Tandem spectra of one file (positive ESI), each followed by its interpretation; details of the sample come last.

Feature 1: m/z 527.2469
86.0607 33 C4H8NO+
116.0710 27 C5H10NO2+
127.0868 70 C6H11N2O+
129.1023 6 C6H13N2O+
132.0657 20 C5H10NO3+
142.0501 6 C6H8NO3+
143.0816 13 C6H11N2O2+
155.0816 56 C7H11N2O2+
171.0765 37 C7H11N2O3+
173.0922 26 C7H13N2O3+
183.0767 7 C8H11N2O3+
189.0871 7 C7H13N2O4+
211.1080 8 C10H15N2O3+
224.1031 16 C10H14N3O3+
229.1185 92 C10H17N2O4+
242.1135 22 C10H16N3O4+
268.1292 12 C12H18N3O4+
281.1245 6
286.1398 75 C12H20N3O5+
299.1359 7 C12H19N4O5+
355.1609 7 C15H23N4O6+
357.1772 8 C15H25N4O6+
378.1777 7
383.1927 100 C17H27N4O6+
396.1881 25 C17H26N5O6+
412.1827 15 C17H26N5O7+
509.2350 9 C22H33N6O8+
527.2474 67 C22H35N6O9+ precursor
Call: Best ion formula, uncertain: C22H35N6O9+. This scan alone may not settle the call. Estimated probability 0.73. Eluted at 0.7 min.

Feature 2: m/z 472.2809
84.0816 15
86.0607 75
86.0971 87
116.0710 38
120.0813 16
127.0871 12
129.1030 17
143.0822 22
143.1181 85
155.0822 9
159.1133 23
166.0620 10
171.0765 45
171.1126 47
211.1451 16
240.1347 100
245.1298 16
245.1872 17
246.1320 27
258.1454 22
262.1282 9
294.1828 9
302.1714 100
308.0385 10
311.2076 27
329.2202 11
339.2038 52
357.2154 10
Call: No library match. Formula candidates: C26H38N3O5+, score 0.28. By mass alone: 171.0765 C7H11N2O3+, 159.1133 C7H15N2O2+, 143.1181 C7H15N2O+, 129.1030 C6H13N2O+, 127.0871 C6H11N2O+, 120.0813 C8H10N+, 116.0710 C5H10NO2+, 86.0971 C5H12N+, 86.0607 C4H8NO+, 84.0816 C5H10N+. Eluted at 0.5 min.

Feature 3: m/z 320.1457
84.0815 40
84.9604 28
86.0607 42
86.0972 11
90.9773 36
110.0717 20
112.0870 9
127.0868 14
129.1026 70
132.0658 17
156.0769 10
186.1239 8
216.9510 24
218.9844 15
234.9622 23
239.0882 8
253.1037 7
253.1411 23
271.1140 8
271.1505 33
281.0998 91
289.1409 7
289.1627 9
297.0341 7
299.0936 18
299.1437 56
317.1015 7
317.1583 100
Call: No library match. No formula scored well. By mass alone: 156.0769 C6H10N3O2+, 132.0658 C5H10NO3+, 129.1026 C6H13N2O+, 127.0868 C6H11N2O+, 112.0870 C5H10N3+, 86.0972 C5H12N+, 86.0607 C4H8NO+, 84.0815 C5H10N+. Eluted at 0.6 min.

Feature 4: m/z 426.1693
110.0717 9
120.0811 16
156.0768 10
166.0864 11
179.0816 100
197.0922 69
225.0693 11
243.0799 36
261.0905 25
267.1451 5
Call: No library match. Formula candidates: C19H28N3O6S+, score 0.29; C22H25ClN5O2+, score 0.10. By mass alone: 156.0768 C6H10N3O2+, 120.0811 C8H10N+. Eluted at 1.1 min.

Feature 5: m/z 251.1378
84.0814 8 C5H10N+
86.0971 4 C5H12N+
105.0340 95 C7H5O+ benzoyl
110.0717 14
138.0527 11
154.0840 12
166.0612 6
178.1341 4
188.1071 100 C12H14NO+
205.1335 6 C12H17N2O+
223.1557 4
251.1383 84 C13H19N2O3+ precursor
Call: [M+H]+ of C13H18N2O3, probably 2-amino-6-(phenylformamido)hexanoic acid, NC(CCCCNC(=O)c1ccccc1)C(=O)O. Estimated probability 0.74. Eluted at 1.9 min.
Chance of each structure for C13H18N2O3 [M+H]+: 2-amino-6-(phenylformamido)hexanoic acid, NC(CCCCNC(=O)c1ccccc1)C(=O)O (0.74) | not listed (0.26)

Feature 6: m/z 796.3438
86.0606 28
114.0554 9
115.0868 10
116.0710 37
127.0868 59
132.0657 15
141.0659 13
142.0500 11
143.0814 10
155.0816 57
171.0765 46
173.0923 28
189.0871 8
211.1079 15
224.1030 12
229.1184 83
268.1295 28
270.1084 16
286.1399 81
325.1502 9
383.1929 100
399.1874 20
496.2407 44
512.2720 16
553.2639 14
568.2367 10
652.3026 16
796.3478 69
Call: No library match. No formula scored well. By mass alone: 173.0923 C7H13N2O3+, 171.0765 C7H11N2O3+, 143.0814 C6H11N2O2+, 142.0500 C6H8NO3+, 141.0659 C6H9N2O2+, 132.0657 C5H10NO3+, 127.0868 C6H11N2O+, 116.0710 C5H10NO2+, 115.0868 C5H11N2O+, 114.0554 C5H8NO2+, 86.0606 C4H8NO+. Eluted at 1.4 min.

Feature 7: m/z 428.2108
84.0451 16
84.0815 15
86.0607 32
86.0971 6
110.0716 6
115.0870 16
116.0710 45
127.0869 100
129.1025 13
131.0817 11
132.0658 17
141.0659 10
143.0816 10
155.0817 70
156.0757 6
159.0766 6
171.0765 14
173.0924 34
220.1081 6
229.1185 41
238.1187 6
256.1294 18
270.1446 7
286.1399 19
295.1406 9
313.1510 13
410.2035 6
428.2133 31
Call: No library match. No formula scored well. By mass alone: 173.0924 C7H13N2O3+, 171.0765 C7H11N2O3+, 159.0766 C6H11N2O3+, 143.0816 C6H11N2O2+, 141.0659 C6H9N2O2+, 132.0658 C5H10NO3+, 131.0817 C5H11N2O2+, 129.1025 C6H13N2O+, 127.0869 C6H11N2O+, 116.0710 C5H10NO2+, 115.0870 C5H11N2O+, 86.0971 C5H12N+, 86.0607 C4H8NO+, 84.0815 C5H10N+, 84.0451 C4H6NO+. Eluted at 0.7 min.

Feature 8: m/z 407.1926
86.0606 72 C4H8NO+
86.0970 37 C5H12N+
96.0449 7 C5H6NO+
120.0810 100 C8H10N+
132.0657 40 C5H10NO3+
143.0816 14 C6H11N2O2+
147.0765 7 C5H11N2O3+
164.1071 25 C10H14NO+
171.0764 27 C7H11N2O3+
194.1176 8 C11H16NO2+
196.1333 20 C11H18NO2+
200.1281 4 C10H18NO3+
210.1126 13 C11H16NO3+
212.1282 14 C11H18NO3+
230.1388 29 C11H20NO4+
233.1285 15 C13H17N2O2+
245.1860 15
260.1241 79 C10H18N3O5+
261.1234 16 C14H17N2O3+
276.1346 5 C14H18N3O3+
277.1911 6 C16H25N2O2+
279.1342 5 C14H19N2O4+
323.1966 86 C17H27N2O4+
353.2071 20
371.2179 41
389.2285 17
407.1921 25 C19H27N4O6+ precursor
Call: Likely formula C19H26N4O6 ([M+H]+, ion C19H27N4O6+). Class: Carboxylic acids and derivatives. Estimated probability 0.89. Eluted at 1.5 min.

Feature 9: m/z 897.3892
86.0606 6 C4H8NO+
115.0870 9 C5H11N2O+
116.0712 7 C5H10NO2+
127.0869 46 C6H11N2O+
132.0657 22 C5H10NO3+
155.0816 48 C7H11N2O2+
157.0970 6 C7H13N2O2+
167.0820 7 C8H11N2O2+
199.1082 10 C9H15N2O3+
224.1031 18 C10H14N3O3+
227.1029 21 C10H15N2O4+
229.1185 100 C10H17N2O4+
242.1139 13 C10H16N3O4+
266.1133 6 C12H16N3O4+
281.1250 6
284.1244 34
286.1400 21 C12H20N3O5+
325.1509 6
353.1456 8
410.1671 8
470.2250 21
512.2726 6
527.2466 16
633.2620 8
651.2736 19
669.2835 13
753.3409 7
897.3962 48 C37H57N10O16+ precursor
Call: Likely formula C37H56N10O16 ([M+H]+, ion C37H57N10O16+). Estimated probability 0.77. Eluted at 1.4 min.

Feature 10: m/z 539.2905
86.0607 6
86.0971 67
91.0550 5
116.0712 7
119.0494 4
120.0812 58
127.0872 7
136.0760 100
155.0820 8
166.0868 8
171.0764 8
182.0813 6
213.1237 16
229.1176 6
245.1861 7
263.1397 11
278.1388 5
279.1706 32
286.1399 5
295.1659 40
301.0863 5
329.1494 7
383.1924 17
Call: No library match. Formula candidates: C34H39N2O4+, score 0.29; C26H43N4O6S+, score 0.13. By mass alone: 171.0764 C7H11N2O3+, 155.0820 C7H11N2O2+, 136.0760 C8H10NO+, 127.0872 C6H11N2O+, 120.0812 C8H10N+, 116.0712 C5H10NO2+, 91.0550 C7H7+, 86.0971 C5H12N+, 86.0607 C4H8NO+. Eluted at 0.4 min.

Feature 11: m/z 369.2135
84.0814 4 C5H10N+
86.0970 8 C5H12N+
110.0717 27 C5H8N3+
116.0709 35 C5H10NO2+
125.0711 5 C6H9N2O+
156.0769 33 C6H10N3O2+
169.1337 100 C9H17N2O+
173.0922 76 C7H13N2O3+
176.0820 61 C9H10N3O+
197.1286 48 C10H17N2O2+
204.0769 8
254.1499 14 C12H20N3O3+
272.1606 7 C12H22N3O4+
282.1449 7 C13H20N3O4+
323.1496 6
369.2127 38 C17H29N4O5+ precursor
Call: [M+H]+ of C17H28N4O5; a weak lead is Pro-Val-Gly-Pro, CC(C)C(NC(=O)C1CCCN1)C(=O)NCC(=O)N1CCCC1C(=O)O or something close to it. Estimated probability 0.52. Eluted at 1.5 min.
Chance of each structure for C17H28N4O5 [M+H]+: Pro-Val-Gly-Pro, CC(C)C(NC(=O)C1CCCN1)C(=O)NCC(=O)N1CCCC1C(=O)O (0.42) | not listed (0.58)

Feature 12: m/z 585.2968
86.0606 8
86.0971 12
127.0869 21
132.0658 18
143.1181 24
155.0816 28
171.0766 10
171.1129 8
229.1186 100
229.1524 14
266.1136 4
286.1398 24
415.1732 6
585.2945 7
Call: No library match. No formula scored well. By mass alone: 171.0766 C7H11N2O3+, 143.1181 C7H15N2O+, 132.0658 C5H10NO3+, 127.0869 C6H11N2O+, 86.0971 C5H12N+, 86.0606 C4H8NO+. Eluted at 1.6 min.

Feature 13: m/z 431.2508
86.0607 18 C4H8NO+
86.0970 53 C5H12N+
132.0657 100 C5H10NO3+
159.1129 8 C7H15N2O2+
173.1287 14 C8H17N2O2+
183.1130 40 C9H15N2O2+
201.1235 26 C9H17N2O3+
231.1341 22 C10H19N2O4+
237.1598 9 C13H21N2O2+
282.1814 81 C14H24N3O3+
300.1920 10 C14H26N3O4+
303.1745 4
431.2532 6 C19H35N4O7+ precursor
Call: Likely formula C19H34N4O7 ([M+H]+, ion C19H35N4O7+). Estimated probability 0.80. Eluted at 1.3 min.

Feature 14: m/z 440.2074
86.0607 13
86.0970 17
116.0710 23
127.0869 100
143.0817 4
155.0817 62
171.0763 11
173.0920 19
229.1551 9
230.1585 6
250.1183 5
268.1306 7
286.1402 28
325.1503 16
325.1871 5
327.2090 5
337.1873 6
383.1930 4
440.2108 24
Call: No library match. No formula scored well. By mass alone: 173.0920 C7H13N2O3+, 171.0763 C7H11N2O3+, 127.0869 C6H11N2O+, 116.0710 C5H10NO2+, 86.0970 C5H12N+, 86.0607 C4H8NO+. Eluted at 0.5 min.

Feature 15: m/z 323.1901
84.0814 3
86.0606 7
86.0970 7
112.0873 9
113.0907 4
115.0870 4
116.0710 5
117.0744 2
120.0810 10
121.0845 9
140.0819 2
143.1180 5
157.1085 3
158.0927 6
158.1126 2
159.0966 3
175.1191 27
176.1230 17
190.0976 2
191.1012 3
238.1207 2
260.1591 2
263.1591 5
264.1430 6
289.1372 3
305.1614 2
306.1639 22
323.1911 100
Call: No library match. No formula scored well. Mass differences fit NH3 to 306.1639. By mass alone: 157.1085 C6H13N4O+, 140.0819 C6H10N3O+, 120.0810 C8H10N+, 116.0710 C5H10NO2+, 115.0870 C5H11N2O+, 86.0970 C5H12N+, 86.0606 C4H8NO+, 84.0814 C5H10N+. Eluted at 0.8 min.

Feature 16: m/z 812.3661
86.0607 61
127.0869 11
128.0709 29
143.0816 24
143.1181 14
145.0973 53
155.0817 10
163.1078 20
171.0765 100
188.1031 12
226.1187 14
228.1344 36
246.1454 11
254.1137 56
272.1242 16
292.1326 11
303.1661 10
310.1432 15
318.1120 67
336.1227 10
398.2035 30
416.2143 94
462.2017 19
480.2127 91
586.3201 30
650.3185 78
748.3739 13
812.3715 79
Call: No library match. No formula scored well. By mass alone: 171.0765 C7H11N2O3+, 163.1078 C6H15N2O3+, 155.0817 C7H11N2O2+, 145.0973 C6H13N2O2+, 143.1181 C7H15N2O+, 143.0816 C6H11N2O2+, 128.0709 C6H10NO2+, 127.0869 C6H11N2O+, 86.0607 C4H8NO+. Eluted at 0.8 min.

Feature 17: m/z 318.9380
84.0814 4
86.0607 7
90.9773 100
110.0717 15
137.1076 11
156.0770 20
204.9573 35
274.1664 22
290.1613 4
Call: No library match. No formula scored well. By mass alone: 86.0607 C4H8NO+. Eluted at 0.6 min.

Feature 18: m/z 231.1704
86.0970 100 C5H12N+
113.0713 4 C5H9N2O+
118.0865 4 C5H12NO2+
132.1023 9 C6H14NO2+
185.1653 10 C10H21N2O+
231.1706 32 C11H23N2O3+ precursor
Call: [M+H]+ of C11H22N2O3; a weak lead is H-Ile-Val-OH, CCC(C)C(N)C(=O)NC(C(=O)O)C(C)C or something close to it. Estimated probability 0.56. Eluted at 0.3 min.
Chance of each structure for C11H22N2O3 [M+H]+: H-Ile-Val-OH, CCC(C)C(N)C(=O)NC(C(=O)O)C(C)C (0.25) | Leucylvaline, CC(C)CC(N)C(=O)NC(C(=O)O)C(C)C (0.06) | not listed (0.69)

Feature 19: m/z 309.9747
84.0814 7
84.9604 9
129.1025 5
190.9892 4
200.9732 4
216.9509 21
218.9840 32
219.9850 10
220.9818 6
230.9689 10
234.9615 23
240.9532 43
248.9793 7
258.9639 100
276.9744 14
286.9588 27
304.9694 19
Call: Likely inorganic or metal-containing ion. Estimated probability 0.80. Eluted at 0.6 min.

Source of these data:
Organism: Alteromonas
Acquired on: Q Exactive
Preparation in this study: Culture extracts, PPL solid-phase extraction, with or without acidification to pH 2; Q Exactive DDA-MS/MS, native ESI with or without post-column iron addition.
Run details: extract: PPL SPE, not acidified; medium: iron-supplemented medium; genotype: wild type
Title: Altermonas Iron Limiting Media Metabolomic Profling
